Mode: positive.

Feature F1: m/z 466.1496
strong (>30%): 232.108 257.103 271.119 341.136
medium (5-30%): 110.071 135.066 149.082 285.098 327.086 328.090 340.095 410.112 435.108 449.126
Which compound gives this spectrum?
Precursor loses CH5N to 435.108. By mass alone: 149.082 C7H9N4+, 135.066 C6H7N4+, 110.071 C5H8N3+. Possible markers: 110.071 (histidine immonium). Ranked ion formulas (unconfirmed): C18H24N7O6S+ (87% of fragment height). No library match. Retention 3.2 min.

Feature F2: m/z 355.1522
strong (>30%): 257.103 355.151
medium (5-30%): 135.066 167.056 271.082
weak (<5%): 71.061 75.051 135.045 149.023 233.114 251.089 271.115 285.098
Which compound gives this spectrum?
By mass alone: 167.056 C6H7N4O2+, 135.066 C6H7N4+. No formula scored well. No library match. Retention 3.0 min.

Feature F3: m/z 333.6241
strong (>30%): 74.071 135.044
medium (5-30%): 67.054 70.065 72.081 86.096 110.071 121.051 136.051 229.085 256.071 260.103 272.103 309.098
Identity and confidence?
By mass alone: 121.051 C5H5N4+, 110.071 C5H8N3+, 86.096 C5H12N+, 74.071 C2H8N3+, 72.081 C4H10N+, 70.065 C4H8N+, 67.054 C5H7+. Possible markers: 110.071 (histidine immonium), 86.096 (leucine or isoleucine immonium). No formula scored well. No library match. Retention 2.6 min.

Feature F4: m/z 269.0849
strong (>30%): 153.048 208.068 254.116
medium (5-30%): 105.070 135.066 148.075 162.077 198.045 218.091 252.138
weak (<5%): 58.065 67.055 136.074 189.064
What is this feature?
By mass alone: 162.077 C7H8N5+, 105.070 C8H9+. No formula scored well. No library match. Retention 2.9 min.

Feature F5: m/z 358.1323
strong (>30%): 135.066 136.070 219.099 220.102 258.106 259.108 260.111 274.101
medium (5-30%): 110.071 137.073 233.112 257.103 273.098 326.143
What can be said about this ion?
By mass alone: 135.066 C6H7N4+, 110.071 C5H8N3+. No formula scored well. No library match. Retention 3.2 min.

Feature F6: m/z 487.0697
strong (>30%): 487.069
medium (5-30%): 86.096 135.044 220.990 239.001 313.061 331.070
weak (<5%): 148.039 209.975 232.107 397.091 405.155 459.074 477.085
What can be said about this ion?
Precursor loses CO to 459.074. By mass alone: 148.039 C8H6NO2+, 86.096 C5H12N+. Possible markers: 86.096 (leucine or isoleucine immonium). No formula scored well. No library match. Retention 3.2 min.

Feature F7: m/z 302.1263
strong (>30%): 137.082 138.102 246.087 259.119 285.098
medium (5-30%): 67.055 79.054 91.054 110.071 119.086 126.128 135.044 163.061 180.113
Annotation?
By mass alone: 138.102 C7H12N3+, 137.082 C6H9N4+, 126.128 C8H16N+, 119.086 C9H11+, 110.071 C5H8N3+, 91.054 C7H7+, 79.054 C6H7+, 67.055 C5H7+. No formula scored well. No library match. Retention 2.7 min.

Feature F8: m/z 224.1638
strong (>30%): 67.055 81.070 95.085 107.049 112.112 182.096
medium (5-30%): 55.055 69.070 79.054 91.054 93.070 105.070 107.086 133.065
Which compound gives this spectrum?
By mass alone: 112.112 C7H14N+, 107.086 C8H11+, 107.049 C7H7O+, 105.070 C8H9+, 95.085 C7H11+, 93.070 C7H9+, 91.054 C7H7+, 81.070 C6H9+, 79.054 C6H7+, 69.070 C5H9+, 67.055 C5H7+. Possible markers: 91.054 (benzyl or tropylium). No formula scored well. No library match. Retention 3.2 min.

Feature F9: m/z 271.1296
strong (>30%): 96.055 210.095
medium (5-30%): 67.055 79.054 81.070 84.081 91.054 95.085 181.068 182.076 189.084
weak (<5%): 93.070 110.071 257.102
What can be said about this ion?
By mass alone: 96.055 C4H6N3+, 95.085 C7H11+, 91.054 C7H7+, 84.081 C5H10N+, 81.070 C6H9+, 79.054 C6H7+, 67.055 C5H7+. No formula scored well. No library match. Retention 2.7 min.

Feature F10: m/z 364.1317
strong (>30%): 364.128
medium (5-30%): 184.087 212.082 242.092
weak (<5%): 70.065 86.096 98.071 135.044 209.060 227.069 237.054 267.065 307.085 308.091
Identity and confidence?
By mass alone: 98.071 C4H8N3+, 86.096 C5H12N+, 70.065 C4H8N+. Possible markers: 86.096 (leucine or isoleucine immonium). No formula scored well. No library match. Retention 2.9 min.

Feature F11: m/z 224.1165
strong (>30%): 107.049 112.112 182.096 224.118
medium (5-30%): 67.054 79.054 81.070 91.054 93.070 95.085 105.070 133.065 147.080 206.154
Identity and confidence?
By mass alone: 112.112 C7H14N+, 105.070 C8H9+, 95.085 C7H11+, 93.070 C7H9+, 91.054 C7H7+, 81.070 C6H9+, 79.054 C6H7+, 67.054 C5H7+. No formula scored well. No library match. Retention 3.1 min.

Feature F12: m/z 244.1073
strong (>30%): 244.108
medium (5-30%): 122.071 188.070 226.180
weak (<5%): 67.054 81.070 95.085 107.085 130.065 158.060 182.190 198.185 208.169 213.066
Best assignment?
Precursor loses CH5N to 213.066. By mass alone: 130.065 C9H8N+, 122.071 C6H8N3+, 107.085 C8H11+, 95.085 C7H11+, 81.070 C6H9+, 67.054 C5H7+. No formula scored well. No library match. Retention 2.7 min.

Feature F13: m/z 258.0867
strong (>30%): 135.066 [C6H7N4+] 136.051 [C6H6N3O+] 136.070
medium (5-30%): 258.086 [C8H13ClN7O+ (precursor)]
weak (<5%): 67.029 94.040 135.045 200.081 228.077 243.064
Annotation?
Tentatively n,n-dimethylamiloride, CN(C)c1nc(N)c(C(=O)NC(=N)N)nc1Cl (C8H12ClN7O, [M+H]+). Retention 2.7 min.
Structure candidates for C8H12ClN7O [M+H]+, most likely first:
- 56% n,n-dimethylamiloride, CN(C)c1nc(N)c(C(=O)NC(=N)N)nc1Cl
- 44% other

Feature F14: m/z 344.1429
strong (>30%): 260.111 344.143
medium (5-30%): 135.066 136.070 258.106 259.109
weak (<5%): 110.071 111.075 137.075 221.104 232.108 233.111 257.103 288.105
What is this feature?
By mass alone: 135.066 C6H7N4+, 110.071 C5H8N3+. No formula scored well. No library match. Retention 3.1 min.

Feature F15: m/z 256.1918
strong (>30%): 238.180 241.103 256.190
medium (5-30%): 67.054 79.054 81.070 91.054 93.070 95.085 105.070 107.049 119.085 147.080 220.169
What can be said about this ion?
By mass alone: 95.085 C7H11+, 93.070 C7H9+, 81.070 C6H9+, 79.054 C6H7+, 67.054 C5H7+. No formula scored well. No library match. Retention 2.7 min.

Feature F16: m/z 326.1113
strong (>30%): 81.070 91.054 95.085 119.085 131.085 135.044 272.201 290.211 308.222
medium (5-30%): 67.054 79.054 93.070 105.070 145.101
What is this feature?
By mass alone: 145.101 C11H13+, 131.085 C10H11+, 119.085 C9H11+, 105.070 C8H9+, 95.085 C7H11+, 93.070 C7H9+, 91.054 C7H7+, 81.070 C6H9+, 79.054 C6H7+, 67.054 C5H7+. Possible markers: 91.054 (benzyl or tropylium). No formula scored well. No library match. Retention 2.9 min.

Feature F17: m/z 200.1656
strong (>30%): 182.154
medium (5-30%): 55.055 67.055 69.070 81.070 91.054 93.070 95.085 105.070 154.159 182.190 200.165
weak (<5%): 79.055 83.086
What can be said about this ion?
Precursor loses CH2O2 to 154.159. By mass alone: 154.159 C10H20N+, 95.085 C7H11+, 81.070 C6H9+, 67.055 C5H7+. No formula scored well. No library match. Retention 2.7 min.

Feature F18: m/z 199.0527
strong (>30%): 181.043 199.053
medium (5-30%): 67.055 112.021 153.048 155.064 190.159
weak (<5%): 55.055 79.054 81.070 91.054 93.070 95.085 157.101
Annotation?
Precursor loses H2O to 181.043, CO2 to 155.064, CH2O2 to 153.048. By mass alone: 95.085 C7H11+, 93.070 C7H9+, 91.054 C7H7+, 81.070 C6H9+, 79.054 C6H7+, 67.055 C5H7+. No formula scored well. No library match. Retention 2.6 min.

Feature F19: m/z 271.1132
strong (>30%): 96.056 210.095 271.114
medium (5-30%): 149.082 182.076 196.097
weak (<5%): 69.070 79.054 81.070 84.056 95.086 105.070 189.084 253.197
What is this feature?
By mass alone: 96.056 C4H6N3+. No formula scored well. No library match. Retention 3.0 min.

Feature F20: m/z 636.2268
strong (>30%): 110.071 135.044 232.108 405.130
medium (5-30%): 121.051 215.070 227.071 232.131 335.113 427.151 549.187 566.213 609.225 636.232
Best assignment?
By mass alone: 121.051 C5H5N4+, 110.071 C5H8N3+. Possible markers: 110.071 (histidine immonium). No formula scored well. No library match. Retention 3.0 min.

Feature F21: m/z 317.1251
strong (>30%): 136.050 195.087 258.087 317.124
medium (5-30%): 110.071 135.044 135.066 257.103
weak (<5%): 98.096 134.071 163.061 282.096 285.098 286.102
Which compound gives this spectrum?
Precursor loses C2H4O2 to 257.103. By mass alone: 135.066 C6H7N4+, 110.071 C5H8N3+. No formula scored well. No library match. Retention 2.7 min.

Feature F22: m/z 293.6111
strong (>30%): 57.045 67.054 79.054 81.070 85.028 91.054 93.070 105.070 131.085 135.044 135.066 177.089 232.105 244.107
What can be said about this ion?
By mass alone: 93.070 C7H9+, 91.054 C7H7+, 85.028 C4H5O2+, 81.070 C6H9+, 79.054 C6H7+, 67.054 C5H7+, 57.045 C2H5N2+. Possible markers: 91.054 (benzyl or tropylium). No formula scored well. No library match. Retention 2.7 min.

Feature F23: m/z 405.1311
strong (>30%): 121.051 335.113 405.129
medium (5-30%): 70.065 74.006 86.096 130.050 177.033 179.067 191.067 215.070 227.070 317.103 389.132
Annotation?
By mass alone: 130.050 C5H8NO3+, 121.051 C5H5N4+, 86.096 C5H12N+, 70.065 C4H8N+. Possible markers: 86.096 (leucine or isoleucine immonium), 70.065 (proline immonium). No formula scored well. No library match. Retention 2.6 min.

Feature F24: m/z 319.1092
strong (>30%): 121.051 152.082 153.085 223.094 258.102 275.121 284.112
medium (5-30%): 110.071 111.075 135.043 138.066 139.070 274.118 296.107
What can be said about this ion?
By mass alone: 110.071 C5H8N3+. No formula scored well. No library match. Retention 3.1 min.

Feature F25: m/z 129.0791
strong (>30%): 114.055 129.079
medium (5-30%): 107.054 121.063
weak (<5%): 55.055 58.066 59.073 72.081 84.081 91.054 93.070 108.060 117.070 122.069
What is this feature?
By mass alone: 84.081 C5H10N+. No formula scored well. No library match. Retention 2.7 min.

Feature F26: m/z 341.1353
strong (>30%): 135.066 [C6H7N4+] 257.103 [C13H13N4O2+ (C3H4N2O lost)] 341.135 [C16H17N6O3+ (precursor)]
weak (<5%): 120.055 135.045 219.098
Which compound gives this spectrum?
Likely formula C16H16N6O3 ([M+H]+, ion C16H17N6O3+). Retention 3.1 min.
Structure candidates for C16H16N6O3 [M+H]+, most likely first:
- 14% clathridimine, CN1C(=N)NC(=Nc2nc(Cc3ccc4c(c3)OCO4)cn2C)C1=O
- 5% Cc1noc(CNc2ncc(Cc3ccc4c(c3)OCO4)c(N)n2)n1 (in silico)
- 81% other

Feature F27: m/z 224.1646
strong (>30%): 67.054 [C5H7+] 69.070 [C5H9+] 79.054 [C6H7+] 81.034 [C5H5O+] 81.070 [C6H9+] 91.054 [C7H7+] 93.070 [C7H9+] 95.085 [C7H11+] 105.070 [C8H9+] 107.085 [C8H11+] 119.085 [C9H11+] 143.073 195.162 224.166 [C13H22NO2+ (precursor)]
What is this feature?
Ion formula probably C13H22NO2+. Retention 2.7 min.

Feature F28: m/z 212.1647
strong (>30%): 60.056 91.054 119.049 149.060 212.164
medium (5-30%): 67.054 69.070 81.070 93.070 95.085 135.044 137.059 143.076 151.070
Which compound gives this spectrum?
By mass alone: 95.085 C7H11+, 93.070 C7H9+, 81.070 C6H9+, 69.070 C5H9+, 67.054 C5H7+. No formula scored well. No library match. Retention 2.7 min.

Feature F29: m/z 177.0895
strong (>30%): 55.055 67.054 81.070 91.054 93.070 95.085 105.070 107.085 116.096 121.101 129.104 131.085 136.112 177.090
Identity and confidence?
By mass alone: 131.085 C10H11+, 107.085 C8H11+, 105.070 C8H9+, 95.085 C7H11+, 93.070 C7H9+, 91.054 C7H7+, 81.070 C6H9+, 67.054 C5H7+. Possible markers: 91.054 (benzyl or tropylium). No formula scored well. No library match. Retention 2.7 min.

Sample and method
Source given for the study: environmental samples
Instrument: Q Exactive
Run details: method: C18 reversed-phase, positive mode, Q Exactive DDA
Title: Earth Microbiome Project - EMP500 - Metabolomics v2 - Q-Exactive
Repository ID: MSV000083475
